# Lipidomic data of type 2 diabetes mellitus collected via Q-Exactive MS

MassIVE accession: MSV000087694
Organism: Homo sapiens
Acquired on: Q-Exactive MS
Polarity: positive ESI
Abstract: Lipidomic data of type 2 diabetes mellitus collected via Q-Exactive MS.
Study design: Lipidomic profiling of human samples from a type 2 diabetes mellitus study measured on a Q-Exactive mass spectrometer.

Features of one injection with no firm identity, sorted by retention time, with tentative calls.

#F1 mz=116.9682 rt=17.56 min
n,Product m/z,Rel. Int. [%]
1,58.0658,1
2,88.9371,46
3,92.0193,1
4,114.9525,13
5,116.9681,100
Reads as inorganic or metal-containing ion.

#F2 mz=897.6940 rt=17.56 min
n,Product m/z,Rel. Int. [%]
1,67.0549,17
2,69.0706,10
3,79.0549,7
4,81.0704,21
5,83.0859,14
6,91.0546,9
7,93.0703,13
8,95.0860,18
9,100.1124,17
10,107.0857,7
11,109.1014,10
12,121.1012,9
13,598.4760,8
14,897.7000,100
Best ion formula, uncertain: C57H94NaO6+.
Annotated peaks: m/z 897.7000 C57H94NaO6+ precursor; m/z 598.4760 C42H62O2+•; m/z 121.1012 C9H13+; m/z 109.1014 C8H13+; m/z 107.0857 C8H11+; m/z 95.0860 C7H11+; m/z 93.0703 C7H9+; m/z 91.0546 C7H7+; m/z 83.0859 C6H11+; m/z 81.0704 C6H9+; m/z 79.0549 C6H7+; m/z 69.0706 C5H9+; m/z 67.0549 C5H7+

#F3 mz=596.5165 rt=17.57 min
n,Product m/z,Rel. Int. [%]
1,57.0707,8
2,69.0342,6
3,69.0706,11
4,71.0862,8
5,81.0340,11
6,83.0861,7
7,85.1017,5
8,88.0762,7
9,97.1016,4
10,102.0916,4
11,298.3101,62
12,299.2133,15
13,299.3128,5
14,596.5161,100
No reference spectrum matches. No confident formula. Low-mass fragments fit 102.0916 C5H12NO+, 97.1016 C7H13+, 88.0762 C4H10NO+, 85.1017 C6H13+, 83.0861 C6H11+, 81.0340 C5H5O+, 71.0862 C5H11+, 69.0706 C5H9+, 69.0342 C4H5O+.
